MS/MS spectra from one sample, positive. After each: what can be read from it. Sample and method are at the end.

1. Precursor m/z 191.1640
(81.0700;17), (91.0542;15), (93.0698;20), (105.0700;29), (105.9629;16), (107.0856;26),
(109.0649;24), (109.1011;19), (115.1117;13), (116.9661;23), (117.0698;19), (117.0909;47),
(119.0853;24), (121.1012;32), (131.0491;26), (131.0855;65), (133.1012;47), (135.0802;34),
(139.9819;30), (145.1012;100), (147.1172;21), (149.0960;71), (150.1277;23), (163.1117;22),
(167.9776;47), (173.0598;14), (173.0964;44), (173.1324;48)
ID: Low-mass fragments fit 117.0909 C6H13O2+, 115.1117 C7H15O+. It comes off at 6.8 min.

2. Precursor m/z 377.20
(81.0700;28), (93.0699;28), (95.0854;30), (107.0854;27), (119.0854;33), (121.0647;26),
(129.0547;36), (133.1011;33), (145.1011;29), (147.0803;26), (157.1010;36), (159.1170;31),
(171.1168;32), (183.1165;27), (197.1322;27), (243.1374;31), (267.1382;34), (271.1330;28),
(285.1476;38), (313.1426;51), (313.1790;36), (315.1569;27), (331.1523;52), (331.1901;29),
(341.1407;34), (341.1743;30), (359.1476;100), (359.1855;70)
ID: Probably not a sample metabolite as such: calcium adduct ion, CaC17H36NO3Cl+. (p = 0.52). It comes off at 6.4 min.

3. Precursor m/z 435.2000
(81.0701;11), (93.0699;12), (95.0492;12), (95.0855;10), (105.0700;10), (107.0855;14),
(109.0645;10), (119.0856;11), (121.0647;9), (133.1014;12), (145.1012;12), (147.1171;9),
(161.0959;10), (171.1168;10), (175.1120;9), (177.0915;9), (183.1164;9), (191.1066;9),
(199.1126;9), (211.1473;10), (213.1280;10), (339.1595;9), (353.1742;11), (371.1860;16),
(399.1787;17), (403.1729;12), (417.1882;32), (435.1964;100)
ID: Low-mass fragments fit 171.1168 C13H15+, 147.1171 C11H15+, 145.1012 C11H13+, 133.1014 C10H13+, 121.0647 C8H9O+, 119.0856 C9H11+, 107.0855 C8H11+, 105.0700 C8H9+, 95.0855 C7H11+, 95.0492 C6H7O+, 93.0699 C7H9+, 81.0701 C6H9+. It comes off at 6.7 min.

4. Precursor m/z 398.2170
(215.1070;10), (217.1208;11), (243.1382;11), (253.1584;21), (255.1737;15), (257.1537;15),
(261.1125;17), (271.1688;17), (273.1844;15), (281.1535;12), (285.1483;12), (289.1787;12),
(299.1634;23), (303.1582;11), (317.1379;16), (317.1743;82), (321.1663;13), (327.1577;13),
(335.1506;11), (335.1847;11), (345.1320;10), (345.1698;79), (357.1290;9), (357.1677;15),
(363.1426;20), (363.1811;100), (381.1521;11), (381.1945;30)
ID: Not annotated. It comes off at 6.6 min.

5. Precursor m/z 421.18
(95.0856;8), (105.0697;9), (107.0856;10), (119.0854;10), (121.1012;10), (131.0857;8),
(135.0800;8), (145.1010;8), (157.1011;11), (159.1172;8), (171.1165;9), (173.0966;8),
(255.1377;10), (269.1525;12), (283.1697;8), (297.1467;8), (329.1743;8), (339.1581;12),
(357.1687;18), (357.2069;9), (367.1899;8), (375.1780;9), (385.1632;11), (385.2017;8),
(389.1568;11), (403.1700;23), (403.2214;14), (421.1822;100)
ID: Low-mass fragments fit 171.1165 C13H15+, 159.1172 C12H15+, 157.1011 C12H13+, 145.1010 C11H13+, 131.0857 C10H11+, 121.1012 C9H13+, 119.0854 C9H11+, 107.0856 C8H11+, 105.0697 C8H9+, 95.0856 C7H11+. It comes off at 6.5 min.

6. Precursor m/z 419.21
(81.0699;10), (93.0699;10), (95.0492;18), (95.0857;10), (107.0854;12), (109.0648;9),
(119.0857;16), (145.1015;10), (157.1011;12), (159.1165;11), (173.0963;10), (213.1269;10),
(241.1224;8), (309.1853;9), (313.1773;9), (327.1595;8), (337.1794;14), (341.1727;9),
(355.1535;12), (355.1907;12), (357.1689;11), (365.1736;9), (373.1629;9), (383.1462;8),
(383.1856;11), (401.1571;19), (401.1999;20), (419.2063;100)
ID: Low-mass fragments fit 159.1165 C12H15+, 157.1011 C12H13+, 145.1015 C11H13+, 119.0857 C9H11+, 109.0648 C7H9O+, 107.0854 C8H11+, 95.0857 C7H11+, 95.0492 C6H7O+, 93.0699 C7H9+, 81.0699 C6H9+. It comes off at 6.6 min.

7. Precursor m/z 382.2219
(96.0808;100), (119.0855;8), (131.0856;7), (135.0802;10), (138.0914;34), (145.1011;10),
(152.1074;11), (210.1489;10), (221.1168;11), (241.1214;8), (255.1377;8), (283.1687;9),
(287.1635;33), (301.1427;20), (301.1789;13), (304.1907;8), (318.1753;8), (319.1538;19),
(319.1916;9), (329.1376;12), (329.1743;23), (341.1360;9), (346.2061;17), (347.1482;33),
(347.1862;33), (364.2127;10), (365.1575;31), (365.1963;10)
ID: Low-mass fragments fit 152.1074 C9H14NO+, 145.1011 C11H13+, 138.0914 C8H12NO+, 135.0802 C9H11O+, 131.0856 C10H11+, 119.0855 C9H11+, 96.0808 C6H10N+. It comes off at 6.6 min.

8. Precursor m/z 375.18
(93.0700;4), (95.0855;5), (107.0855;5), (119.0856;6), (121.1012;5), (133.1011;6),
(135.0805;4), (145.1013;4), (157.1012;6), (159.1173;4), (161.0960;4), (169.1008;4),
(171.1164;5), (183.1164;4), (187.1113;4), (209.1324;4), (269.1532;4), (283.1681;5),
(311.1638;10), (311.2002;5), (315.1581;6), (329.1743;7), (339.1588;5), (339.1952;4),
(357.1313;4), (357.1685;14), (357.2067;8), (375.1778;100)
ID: Low-mass fragments fit 171.1164 C13H15+, 169.1008 C13H13+, 159.1173 C12H15+, 157.1012 C12H13+, 145.1013 C11H13+, 135.0805 C9H11O+, 133.1011 C10H13+, 121.1012 C9H13+, 119.0856 C9H11+, 107.0855 C8H11+, 95.0855 C7H11+, 93.0700 C7H9+. It comes off at 6.6 min.

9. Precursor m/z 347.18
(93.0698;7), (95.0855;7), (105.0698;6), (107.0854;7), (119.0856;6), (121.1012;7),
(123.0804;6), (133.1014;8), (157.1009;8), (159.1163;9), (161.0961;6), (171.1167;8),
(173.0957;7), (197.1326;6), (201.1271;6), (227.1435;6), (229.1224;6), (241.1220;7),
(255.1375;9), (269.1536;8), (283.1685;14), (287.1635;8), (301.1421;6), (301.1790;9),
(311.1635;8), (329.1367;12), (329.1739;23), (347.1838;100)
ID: Probably not a sample metabolite as such: calcium adduct ion, CaC15H33NO3S+. (p = 0.51). It comes off at 6.6 min.

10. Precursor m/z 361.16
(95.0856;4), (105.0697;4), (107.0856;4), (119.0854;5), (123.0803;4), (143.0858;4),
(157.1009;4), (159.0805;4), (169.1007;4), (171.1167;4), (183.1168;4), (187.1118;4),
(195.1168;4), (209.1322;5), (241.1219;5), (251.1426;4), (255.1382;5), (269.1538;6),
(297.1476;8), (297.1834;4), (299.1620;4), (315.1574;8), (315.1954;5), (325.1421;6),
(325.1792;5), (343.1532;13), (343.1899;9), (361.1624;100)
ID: Low-mass fragments fit 171.1167 C13H15+, 169.1007 C13H13+, 157.1009 C12H13+, 143.0858 C11H11+, 123.0803 C8H11O+, 119.0854 C9H11+, 107.0856 C8H11+, 105.0697 C8H9+, 95.0856 C7H11+. It comes off at 6.4 min.

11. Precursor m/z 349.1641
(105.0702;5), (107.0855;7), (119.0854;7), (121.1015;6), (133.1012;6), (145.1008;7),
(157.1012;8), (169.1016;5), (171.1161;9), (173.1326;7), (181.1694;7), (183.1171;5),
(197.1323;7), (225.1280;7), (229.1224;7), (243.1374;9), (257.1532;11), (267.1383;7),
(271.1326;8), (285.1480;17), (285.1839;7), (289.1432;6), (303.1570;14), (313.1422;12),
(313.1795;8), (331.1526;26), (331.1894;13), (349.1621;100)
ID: Low-mass fragments fit 173.1326 C13H17+, 171.1161 C13H15+, 169.1016 C13H13+, 157.1012 C12H13+, 145.1008 C11H13+, 133.1012 C10H13+, 121.1015 C9H13+, 119.0854 C9H11+, 107.0855 C8H11+, 105.0702 C8H9+. It comes off at 6.5 min.

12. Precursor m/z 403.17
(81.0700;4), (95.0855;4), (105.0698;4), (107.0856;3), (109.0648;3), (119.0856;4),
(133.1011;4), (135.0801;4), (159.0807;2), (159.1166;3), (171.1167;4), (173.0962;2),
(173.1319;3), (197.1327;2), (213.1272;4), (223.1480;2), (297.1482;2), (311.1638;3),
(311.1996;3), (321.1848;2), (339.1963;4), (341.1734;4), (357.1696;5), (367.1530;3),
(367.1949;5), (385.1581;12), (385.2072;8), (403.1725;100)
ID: Probably not a sample metabolite as such: calcium adduct ion, CaC17H33NO5S+. (p = 0.62). It comes off at 6.6 min.

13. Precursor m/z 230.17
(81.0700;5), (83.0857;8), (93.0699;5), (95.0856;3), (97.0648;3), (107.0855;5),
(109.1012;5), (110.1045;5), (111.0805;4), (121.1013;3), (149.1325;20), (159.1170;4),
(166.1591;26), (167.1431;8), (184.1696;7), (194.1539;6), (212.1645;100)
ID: Low-mass fragments fit 166.1591 C11H20N+, 83.0857 C6H11+, 81.0700 C6H9+. It comes off at 6.7 min.

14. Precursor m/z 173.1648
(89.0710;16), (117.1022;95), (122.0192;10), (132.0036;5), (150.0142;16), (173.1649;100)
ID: Low-mass fragments fit 117.1022 C5H13N2O+, 89.0710 C3H9N2O+. It comes off at 6.5 min.

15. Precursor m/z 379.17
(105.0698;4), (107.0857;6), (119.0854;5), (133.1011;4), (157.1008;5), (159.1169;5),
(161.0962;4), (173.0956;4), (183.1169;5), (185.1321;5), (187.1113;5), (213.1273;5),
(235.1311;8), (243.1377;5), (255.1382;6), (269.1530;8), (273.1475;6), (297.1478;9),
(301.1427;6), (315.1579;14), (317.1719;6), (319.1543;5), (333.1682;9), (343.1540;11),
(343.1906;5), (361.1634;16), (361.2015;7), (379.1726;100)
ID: Low-mass fragments fit 159.1169 C12H15+, 157.1008 C12H13+, 133.1011 C10H13+, 119.0854 C9H11+, 107.0857 C8H11+, 105.0698 C8H9+. It comes off at 6.4 min.

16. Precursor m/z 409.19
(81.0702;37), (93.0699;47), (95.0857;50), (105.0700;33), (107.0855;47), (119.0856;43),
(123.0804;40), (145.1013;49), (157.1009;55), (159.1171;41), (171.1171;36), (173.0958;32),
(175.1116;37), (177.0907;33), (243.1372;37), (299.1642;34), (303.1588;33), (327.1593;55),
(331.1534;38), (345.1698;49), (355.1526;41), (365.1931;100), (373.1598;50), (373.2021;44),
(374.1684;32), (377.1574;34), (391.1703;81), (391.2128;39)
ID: Probably not a sample metabolite as such: calcium adduct ion, CaC17H36NO5Cl+. A better scan would help confirm this. (p = 0.79). It comes off at 6.7 min.

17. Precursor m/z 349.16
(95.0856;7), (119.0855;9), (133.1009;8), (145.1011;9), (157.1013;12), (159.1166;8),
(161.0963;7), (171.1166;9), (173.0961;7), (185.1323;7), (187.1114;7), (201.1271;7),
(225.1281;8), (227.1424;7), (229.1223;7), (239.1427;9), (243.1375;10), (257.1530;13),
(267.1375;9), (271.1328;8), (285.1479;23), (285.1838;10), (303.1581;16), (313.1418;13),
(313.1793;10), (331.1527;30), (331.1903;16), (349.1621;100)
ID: Probably not a sample metabolite as such: calcium adduct ion, CaC14H31NO4S+. (p = 0.56). It comes off at 6.4 min.

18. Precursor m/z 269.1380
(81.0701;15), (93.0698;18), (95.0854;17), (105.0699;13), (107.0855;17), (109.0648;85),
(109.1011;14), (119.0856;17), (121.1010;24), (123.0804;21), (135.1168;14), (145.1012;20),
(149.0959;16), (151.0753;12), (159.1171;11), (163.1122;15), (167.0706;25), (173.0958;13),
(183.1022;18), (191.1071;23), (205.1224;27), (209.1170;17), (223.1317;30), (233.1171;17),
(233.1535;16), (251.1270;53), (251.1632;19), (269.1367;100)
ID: Low-mass fragments fit 167.0706 C9H11O3+, 163.1122 C11H15O+, 159.1171 C12H15+, 149.0959 C10H13O+, 145.1012 C11H13+, 135.1168 C10H15+, 123.0804 C8H11O+, 121.1010 C9H13+, 119.0856 C9H11+, 109.1011 C8H13+, 109.0648 C7H9O+, 107.0855 C8H11+, 105.0699 C8H9+, 95.0854 C7H11+, 93.0698 C7H9+, 81.0701 C6H9+. It comes off at 6.7 min.

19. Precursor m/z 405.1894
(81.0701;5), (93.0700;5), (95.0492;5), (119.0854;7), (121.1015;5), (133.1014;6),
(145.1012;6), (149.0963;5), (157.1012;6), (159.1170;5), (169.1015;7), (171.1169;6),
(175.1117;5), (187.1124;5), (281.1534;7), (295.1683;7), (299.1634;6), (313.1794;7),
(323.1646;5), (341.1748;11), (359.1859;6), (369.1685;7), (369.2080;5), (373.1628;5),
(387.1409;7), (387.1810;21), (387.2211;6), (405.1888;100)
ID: Low-mass fragments fit 171.1169 C13H15+, 169.1015 C13H13+, 159.1170 C12H15+, 157.1012 C12H13+, 149.0963 C10H13O+, 145.1012 C11H13+, 133.1014 C10H13+, 121.1015 C9H13+, 119.0854 C9H11+, 95.0492 C6H7O+, 93.0700 C7H9+, 81.0701 C6H9+. It comes off at 6.5 min.

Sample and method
Source given for the study: environmental samples
Instrument: Q Exactive
Extract: PPL solid phase extraction
Material: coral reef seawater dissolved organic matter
Setting: coral reef
Title: Coral Reef DOM - HRAMP
MassIVE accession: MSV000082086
